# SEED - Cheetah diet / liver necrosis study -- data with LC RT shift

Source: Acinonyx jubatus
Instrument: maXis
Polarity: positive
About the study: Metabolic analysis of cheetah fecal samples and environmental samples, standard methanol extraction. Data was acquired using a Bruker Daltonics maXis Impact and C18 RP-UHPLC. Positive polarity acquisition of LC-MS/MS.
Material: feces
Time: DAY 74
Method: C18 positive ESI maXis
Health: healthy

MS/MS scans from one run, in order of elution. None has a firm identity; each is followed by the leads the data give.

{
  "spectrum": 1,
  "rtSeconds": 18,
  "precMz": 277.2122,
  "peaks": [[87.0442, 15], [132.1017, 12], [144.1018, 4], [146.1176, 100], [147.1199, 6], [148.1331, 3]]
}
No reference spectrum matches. Formula candidates: C13H29N2O4+ (score 0.75, explains 69%). Under C13H29N2O4+: fragments: 146.1176 C7H16NO2+, 144.1018 C7H14NO2+, 132.1017 C6H14NO2+, 87.0442 C4H7O2+.

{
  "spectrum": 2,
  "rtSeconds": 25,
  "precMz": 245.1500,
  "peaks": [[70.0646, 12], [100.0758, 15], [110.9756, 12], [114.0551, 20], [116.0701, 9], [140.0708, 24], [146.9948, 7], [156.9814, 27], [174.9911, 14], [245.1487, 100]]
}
The ion is C11H21N2O4+. A better scan would help confirm this.

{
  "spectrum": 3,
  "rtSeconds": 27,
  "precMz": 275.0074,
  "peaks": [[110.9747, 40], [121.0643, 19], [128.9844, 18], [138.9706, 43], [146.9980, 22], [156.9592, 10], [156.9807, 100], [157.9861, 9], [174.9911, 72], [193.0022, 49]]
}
Reads as metal adduct ion. (p = 0.84)

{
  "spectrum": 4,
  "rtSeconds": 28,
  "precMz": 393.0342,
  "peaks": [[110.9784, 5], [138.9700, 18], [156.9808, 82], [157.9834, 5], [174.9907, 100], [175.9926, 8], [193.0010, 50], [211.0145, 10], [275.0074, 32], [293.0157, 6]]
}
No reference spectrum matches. Formula candidates: C11H13N4O10S+ (score 0.55, explains 93%). The first would be C11H12N4O10S as [M+H]+. Under C11H13N4O10S+: fragment formulas: 174.9907 C2H7O7S+, 138.9700 C2H3O5S+.

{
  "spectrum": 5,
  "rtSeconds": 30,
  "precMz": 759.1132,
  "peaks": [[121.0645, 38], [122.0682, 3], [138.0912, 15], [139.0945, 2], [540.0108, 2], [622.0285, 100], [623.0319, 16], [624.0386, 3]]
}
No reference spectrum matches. No confident formula. Low-mass fragments fit 138.0912 C8H12NO+, 121.0645 C8H9O+.

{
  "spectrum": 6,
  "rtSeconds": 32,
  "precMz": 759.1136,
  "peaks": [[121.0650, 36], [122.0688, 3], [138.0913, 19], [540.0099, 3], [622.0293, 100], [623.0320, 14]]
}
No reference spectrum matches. No confident formula. Low-mass fragments fit 138.0913 C8H12NO+, 121.0650 C8H9O+.

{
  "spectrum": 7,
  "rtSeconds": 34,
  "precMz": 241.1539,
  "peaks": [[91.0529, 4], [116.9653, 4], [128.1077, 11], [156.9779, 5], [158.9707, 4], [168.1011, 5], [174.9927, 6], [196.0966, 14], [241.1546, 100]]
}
Ion formula probably C12H21N2O3+. A better scan would help confirm this. (p = 0.89).
Fragment ions: 128.1077 C7H14NO+; 168.1011 C9H14NO2+ (C3H7NO lost); 196.0966 C10H14NO3+ (C2H7N lost); 241.1546 C12H21N2O3+ precursor

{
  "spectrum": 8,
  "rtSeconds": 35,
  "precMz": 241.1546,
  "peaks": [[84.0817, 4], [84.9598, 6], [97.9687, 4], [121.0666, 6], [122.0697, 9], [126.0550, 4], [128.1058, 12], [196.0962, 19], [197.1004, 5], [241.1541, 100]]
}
Ion formula probably C12H21N2O3+.

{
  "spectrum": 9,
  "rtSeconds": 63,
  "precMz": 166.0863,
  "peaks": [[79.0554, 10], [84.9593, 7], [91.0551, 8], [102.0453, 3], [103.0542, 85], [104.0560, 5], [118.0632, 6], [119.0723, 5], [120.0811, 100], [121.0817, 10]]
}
[M+H]+ of C9H11NO2; best candidate, uncertain: Phenylalanine, NC(Cc1ccccc1)C(=O)O. (p = 0.66).
Ranked candidates for C9H11NO2 [M+H]+: Phenylalanine, NC(Cc1ccccc1)C(=O)O 0.66; none of these 0.34
Fragment ions: 91.0551 C7H7+ (C2H5NO2 lost); 103.0542 C8H7+ (CH5NO2 lost); 120.0811 C8H10N+ (CH2O2 lost)

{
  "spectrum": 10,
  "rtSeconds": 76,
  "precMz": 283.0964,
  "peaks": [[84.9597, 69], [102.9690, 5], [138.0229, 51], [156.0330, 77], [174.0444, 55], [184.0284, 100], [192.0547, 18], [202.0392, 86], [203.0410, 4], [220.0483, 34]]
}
Probably not a sample metabolite as such: calcium adduct ion, CaC11H19N2O4+. (p = 0.78)

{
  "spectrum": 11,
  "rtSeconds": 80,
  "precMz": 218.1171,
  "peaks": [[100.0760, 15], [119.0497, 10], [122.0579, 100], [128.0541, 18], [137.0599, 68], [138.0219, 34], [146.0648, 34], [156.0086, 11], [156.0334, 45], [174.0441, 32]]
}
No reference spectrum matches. No confident formula. Low-mass fragments fit 137.0599 C8H9O2+, 100.0760 C5H10NO+.

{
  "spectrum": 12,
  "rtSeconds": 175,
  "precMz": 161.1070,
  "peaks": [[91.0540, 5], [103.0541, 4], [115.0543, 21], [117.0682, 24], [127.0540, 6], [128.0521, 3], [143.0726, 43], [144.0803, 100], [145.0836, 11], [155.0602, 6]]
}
[M+H]+ of C10H12N2, probably Tryptamine, NCCc1c[nH]c2ccccc12. Class: Indoles and derivatives. (p = 0.83).
Ranked candidates for C10H12N2 [M+H]+: Tryptamine, NCCc1c[nH]c2ccccc12 0.83; none of these 0.17
Fragment ions: 91.0540 C7H7+ (C3H6N2 lost); 103.0541 C8H7+ (C2H6N2 lost); 115.0543 C9H7+ (CH6N2 lost); 143.0726 C10H9N+•; 144.0803 C10H10N+ (NH3 lost)

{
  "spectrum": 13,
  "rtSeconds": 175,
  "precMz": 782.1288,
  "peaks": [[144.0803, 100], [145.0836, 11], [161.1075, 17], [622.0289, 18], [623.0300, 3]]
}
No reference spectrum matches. No confident formula. Low-mass fragments fit 161.1075 C10H13N2+, 144.0803 C10H10N+.

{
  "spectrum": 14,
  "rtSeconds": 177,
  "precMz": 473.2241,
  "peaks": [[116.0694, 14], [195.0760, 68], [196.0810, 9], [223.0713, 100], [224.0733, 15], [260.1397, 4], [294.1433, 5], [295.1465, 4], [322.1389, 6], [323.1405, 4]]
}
Ion formula probably C20H33N4O9+. Another ion of the same compound would help confirm this. (p = 0.62).
Fragment ions: 195.0760 C9H11N2O3+; 223.0713 C10H11N2O4+; 294.1433 C14H20N3O4+; 322.1389 C15H20N3O5+

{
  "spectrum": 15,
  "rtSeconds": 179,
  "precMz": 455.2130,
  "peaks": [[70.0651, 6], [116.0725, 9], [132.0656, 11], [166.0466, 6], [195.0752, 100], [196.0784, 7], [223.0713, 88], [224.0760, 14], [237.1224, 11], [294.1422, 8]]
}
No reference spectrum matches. No confident formula. Low-mass fragments fit 132.0656 C5H10NO3+, 70.0651 C4H8N+.

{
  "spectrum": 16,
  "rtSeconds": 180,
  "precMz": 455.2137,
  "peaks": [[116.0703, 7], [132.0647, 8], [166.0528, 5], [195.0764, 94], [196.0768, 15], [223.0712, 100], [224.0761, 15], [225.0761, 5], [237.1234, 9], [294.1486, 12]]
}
Ion formula probably C20H31N4O8+. Another ion of the same compound would help confirm this. (p = 0.51).
Fragment ions: 116.0703 C5H10NO2+; 132.0647 C5H10NO3+; 195.0764 C9H11N2O3+; 223.0712 C10H11N2O4+; 237.1234 C12H17N2O3+; 294.1486 C19H20NO2+

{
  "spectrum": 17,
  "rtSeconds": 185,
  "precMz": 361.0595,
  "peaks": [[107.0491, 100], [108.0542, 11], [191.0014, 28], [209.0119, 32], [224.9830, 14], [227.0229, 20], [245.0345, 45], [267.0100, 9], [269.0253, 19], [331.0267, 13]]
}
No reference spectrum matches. Formula candidates: C15H13N4O5S+ (score 0.41, explains 92%). Low-mass fragments fit 107.0491 C7H7O+.

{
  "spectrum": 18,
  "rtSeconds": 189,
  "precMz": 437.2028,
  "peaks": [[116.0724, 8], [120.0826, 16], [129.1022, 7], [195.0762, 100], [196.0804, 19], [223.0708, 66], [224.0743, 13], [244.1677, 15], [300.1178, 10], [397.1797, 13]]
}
Ion formula probably C20H29N4O7+. (p = 0.58).
Fragment ions: 129.1022 C6H13N2O+; 195.0762 C9H11N2O3+; 223.0708 C10H11N2O4+; 300.1178 C12H18N3O6+

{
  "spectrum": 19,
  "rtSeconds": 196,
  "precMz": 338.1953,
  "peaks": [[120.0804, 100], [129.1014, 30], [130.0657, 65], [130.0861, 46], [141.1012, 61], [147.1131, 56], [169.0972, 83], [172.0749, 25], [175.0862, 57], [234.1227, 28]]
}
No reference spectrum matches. No confident formula. Low-mass fragments fit 147.1131 C6H15N2O2+, 130.0861 C6H12NO2+, 120.0804 C8H10N+.

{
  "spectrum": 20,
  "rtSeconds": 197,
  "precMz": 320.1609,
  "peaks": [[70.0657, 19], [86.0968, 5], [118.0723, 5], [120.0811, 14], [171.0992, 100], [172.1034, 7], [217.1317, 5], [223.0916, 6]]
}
Tentatively Pro-Phe-Gly, O=C(O)CNC(=O)C(Cc1ccccc1)NC(=O)C1CCCN1 or a related isomer (C16H21N3O4, [M+H]+). Class: Polypeptides. (p = 0.61).
Ranked candidates for C16H21N3O4 [M+H]+: Pro-Phe-Gly, O=C(O)CNC(=O)C(Cc1ccccc1)NC(=O)C1CCCN1 0.61; none of these 0.39
Fragment ions: 70.0657 C4H8N+; 86.0968 C5H12N+; 120.0811 C8H10N+

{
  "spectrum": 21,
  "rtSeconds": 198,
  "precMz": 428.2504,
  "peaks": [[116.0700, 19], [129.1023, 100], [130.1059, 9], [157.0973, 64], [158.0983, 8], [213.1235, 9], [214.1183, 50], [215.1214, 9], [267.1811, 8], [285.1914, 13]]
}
Tentatively CC(C)C(NC(=O)CN)C(=O)NCC(=O)NC(C(=O)N1CCCC1C(=O)O)C(C)C or a related isomer (C19H33N5O6, [M+H]+). Class: Polypeptides. (p = 0.61).
Ranked candidates for C19H33N5O6 [M+H]+: CC(C)C(NC(=O)CN)C(=O)NCC(=O)NC(C(=O)N1CCCC1C(=O)O)C(C)C 0.61; none of these 0.39
Fragment ions: 116.0700 C5H10NO2+; 129.1023 C6H13N2O+; 157.0973 C7H13N2O2+; 213.1235 C10H17N2O3+; 214.1183 C9H16N3O3+; 267.1811 C13H23N4O2+; 285.1914 C13H25N4O3+

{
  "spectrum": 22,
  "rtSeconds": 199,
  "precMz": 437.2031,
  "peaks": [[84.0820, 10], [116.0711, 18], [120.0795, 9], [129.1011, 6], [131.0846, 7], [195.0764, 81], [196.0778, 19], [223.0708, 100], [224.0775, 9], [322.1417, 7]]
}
Ion formula probably C20H29N4O7+. (p = 0.58).
Fragment ions: 116.0711 C5H10NO2+; 129.1011 C6H13N2O+; 131.0846 C10H11+; 195.0764 C9H11N2O3+; 223.0708 C10H11N2O4+

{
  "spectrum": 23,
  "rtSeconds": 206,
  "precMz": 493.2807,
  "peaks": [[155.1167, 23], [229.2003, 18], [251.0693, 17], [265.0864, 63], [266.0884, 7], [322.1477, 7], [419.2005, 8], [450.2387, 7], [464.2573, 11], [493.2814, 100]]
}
Tentatively O=C1CC2NCCCNCCCCN(CCCN1)C(=O)C1c3c(cccc32)OC1c1ccc(O)cc1 or a related isomer (C28H36N4O4, [M+H]+). (p = 0.51).
Ranked candidates for C28H36N4O4 [M+H]+: O=C1C2c3cc(ccc3OC2c2ccc(O)cc2)C2CC(O)=NCCCN1CCCCNCCCN2 0.27; O=C1CC2NCCCNCCCCN(CCCN1)C(=O)C=Cc1ccc(O)c(c1)Oc1ccc2cc1 0.15; O=C1CC2NCCCNCCCCN(CCCN1)C(=O)C1c3c(cccc32)OC1c1ccc(O)cc1 0.14; none of these 0.44
Fragment ions: 251.0693 C16H11O3+; 265.0864 C17H13O3+; 450.2387 C26H32N3O4+ (C2H5N lost); 493.2814 C28H37N4O4+ precursor

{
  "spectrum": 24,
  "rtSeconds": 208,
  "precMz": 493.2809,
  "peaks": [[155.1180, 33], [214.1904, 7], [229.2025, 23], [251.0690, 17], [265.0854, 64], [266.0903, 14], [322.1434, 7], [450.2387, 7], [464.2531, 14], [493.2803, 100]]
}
Tentatively O=C1C2c3cc(ccc3OC2c2ccc(O)cc2)C2CC(O)=NCCCN1CCCCNCCCN2 or a related isomer (C28H36N4O4, [M+H]+). (p = 0.51).
Ranked candidates for C28H36N4O4 [M+H]+: O=C1C2c3cc(ccc3OC2c2ccc(O)cc2)C2CC(O)=NCCCN1CCCCNCCCN2 0.35; O=C1CC2NCCCNCCCCN(CCCN1)C(=O)C=Cc1ccc(O)c(c1)Oc1ccc2cc1 0.12; O=C1CC2NCCCNCCCCN(CCCN1)C(=O)C1c3c(cccc32)OC1c1ccc(O)cc1 0.11; O=C1CC2NCCCCNCCCN(CCCN1)C(=O)C1c3cc2ccc3OC1c1ccc(O)cc1 0.06; none of these 0.36
Fragment ions: 155.1180 C8H15N2O+; 214.1904 C11H24N3O+; 229.2025 C11H25N4O+; 265.0854 C17H13O3+; 322.1434 C20H20NO3+; 450.2387 C26H32N3O4+ (C2H5N lost); 464.2531 C27H34N3O4+ (CH3N lost); 493.2803 C28H37N4O4+ precursor

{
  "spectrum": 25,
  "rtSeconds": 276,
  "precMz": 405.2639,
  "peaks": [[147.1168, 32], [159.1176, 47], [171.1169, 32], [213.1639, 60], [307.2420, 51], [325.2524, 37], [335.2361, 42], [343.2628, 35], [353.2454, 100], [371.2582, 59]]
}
The ion is C24H37O5+. Class: Steroids and steroid derivatives. (p = 0.99).
Fragment ions: 147.1168 C11H15+; 159.1176 C12H15+; 171.1169 C13H15+; 213.1639 C16H21+; 307.2420 C23H31+ (CH6O5 lost); 325.2524 C23H33O+ (CH4O4 lost); 343.2628 C23H35O2+ (CH2O3 lost)

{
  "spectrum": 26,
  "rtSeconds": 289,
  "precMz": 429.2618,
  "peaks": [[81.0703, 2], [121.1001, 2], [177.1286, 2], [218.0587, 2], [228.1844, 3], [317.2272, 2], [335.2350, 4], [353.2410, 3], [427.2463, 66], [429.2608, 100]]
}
Ion C24H38NaO5+, likely [M+Na]+ of C24H38O5; structure open.

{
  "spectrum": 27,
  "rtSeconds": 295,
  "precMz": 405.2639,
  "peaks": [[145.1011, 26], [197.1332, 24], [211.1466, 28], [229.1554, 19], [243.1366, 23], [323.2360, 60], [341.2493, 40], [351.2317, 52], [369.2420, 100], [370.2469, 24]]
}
Ion C24H37O5+, likely [M+H]+ of C24H36O5; structure open.

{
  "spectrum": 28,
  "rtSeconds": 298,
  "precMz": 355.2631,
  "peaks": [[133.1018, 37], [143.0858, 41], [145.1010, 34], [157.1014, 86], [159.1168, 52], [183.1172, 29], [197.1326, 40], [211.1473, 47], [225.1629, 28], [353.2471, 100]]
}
The ion is C24H35O2+. Class: Steroids and steroid derivatives. Possibly formed in the source. (p = 1.00).
Fragment ions: 133.1018 C10H13+; 143.0858 C11H11+; 145.1010 C11H13+; 157.1014 C12H13+; 159.1168 C12H15+; 183.1172 C14H15+; 197.1326 C15H17+; 211.1473 C16H19+; 225.1629 C17H21+

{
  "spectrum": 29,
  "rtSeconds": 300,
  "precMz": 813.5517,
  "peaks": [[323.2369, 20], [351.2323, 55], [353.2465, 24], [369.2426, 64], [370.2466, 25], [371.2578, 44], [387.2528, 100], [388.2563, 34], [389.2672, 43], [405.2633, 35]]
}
Ion formula probably C48H77O10+. (p = 0.71).
Fragment ions: 323.2369 C23H31O+; 351.2323 C24H31O2+; 353.2465 C24H33O2+; 369.2426 C24H33O3+; 371.2578 C24H35O3+; 387.2528 C24H35O4+; 389.2672 C24H37O4+; 405.2633 C24H37O5+

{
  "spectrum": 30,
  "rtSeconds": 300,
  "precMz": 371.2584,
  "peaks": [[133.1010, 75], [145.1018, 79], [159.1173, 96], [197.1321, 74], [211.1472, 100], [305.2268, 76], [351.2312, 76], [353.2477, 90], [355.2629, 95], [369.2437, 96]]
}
Likely 3-Dehydrocholic acid, CC(CCC(=O)O)C1CCC2C3C(O)CC4CC(=O)CCC4(C)C3CC(O)C12C or a close isomer (C24H38O5, [M+H-2H2O]+). Class: Steroids and steroid derivatives. (p = 0.83).
Ranked candidates for C24H38O5 [M+H-2H2O]+: 3-Dehydrocholic acid, CC(CCC(=O)O)C1CCC2C3C(O)CC4CC(=O)CCC4(C)C3CC(O)C12C 0.28; CC(CCC(=O)O)C1CCC2C3CCC4CC(O)CC(=O)C4(C)C3CC(O)C12C 0.07; none of these 0.65
Fragment ions: 133.1010 C10H13+; 145.1018 C11H13+; 159.1173 C12H15+; 197.1321 C15H17+; 211.1472 C16H19+; 305.2268 C23H29+ (CH6O3 lost); 353.2477 C24H33O2+ (H2O lost)

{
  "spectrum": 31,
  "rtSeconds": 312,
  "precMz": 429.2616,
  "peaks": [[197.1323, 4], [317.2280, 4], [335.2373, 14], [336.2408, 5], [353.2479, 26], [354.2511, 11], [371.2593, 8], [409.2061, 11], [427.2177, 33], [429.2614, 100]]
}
The ion is C24H38NaO5+.

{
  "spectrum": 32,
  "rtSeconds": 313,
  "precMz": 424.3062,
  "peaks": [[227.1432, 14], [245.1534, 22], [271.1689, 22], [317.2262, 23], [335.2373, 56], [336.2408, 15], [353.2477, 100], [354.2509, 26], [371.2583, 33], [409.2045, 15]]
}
[M+NH4]+ of C24H38O5; best candidate, uncertain: 7-Ketodeoxycholic acid, CC(CCC(=O)O)C1CCC2C3C(=O)CC4CC(O)CCC4(C)C3CC(O)C12C. Class: Steroids and steroid derivatives. (p = 0.66).
Ranked candidates for C24H38O5 [M+NH4]+: 7-Ketodeoxycholic acid, CC(CCC(=O)O)C1CCC2C3C(=O)CC4CC(O)CCC4(C)C3CC(O)C12C 0.66; none of these 0.34
Fragment ions: 227.1432 C16H19O+; 335.2373 C24H31O+ (H11NO4 lost); 353.2477 C24H33O2+ (H9NO3 lost); 371.2583 C24H35O3+ (2 H2O + NH3 lost)

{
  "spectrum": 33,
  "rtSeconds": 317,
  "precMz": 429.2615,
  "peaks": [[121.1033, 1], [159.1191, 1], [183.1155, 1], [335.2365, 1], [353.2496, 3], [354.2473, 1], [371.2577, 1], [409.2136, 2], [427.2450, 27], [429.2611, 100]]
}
The ion is C24H38NaO5+. A better scan would help confirm this.

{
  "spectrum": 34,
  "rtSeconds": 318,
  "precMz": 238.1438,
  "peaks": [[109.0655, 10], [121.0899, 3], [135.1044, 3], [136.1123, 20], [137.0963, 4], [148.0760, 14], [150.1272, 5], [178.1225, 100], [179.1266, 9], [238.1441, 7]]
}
Ion C13H20NO3+, likely [M+H]+ of C13H19NO3; structure open. (p = 0.86).
Fragment ions: 109.0655 C7H9O+; 136.1123 C9H14N+; 148.0760 C9H10NO+ (C4H10O2 lost); 150.1272 C10H16N+ (C3H4O3 lost); 178.1225 C11H16NO+ (C2H4O2 lost); 238.1441 C13H20NO3+ precursor
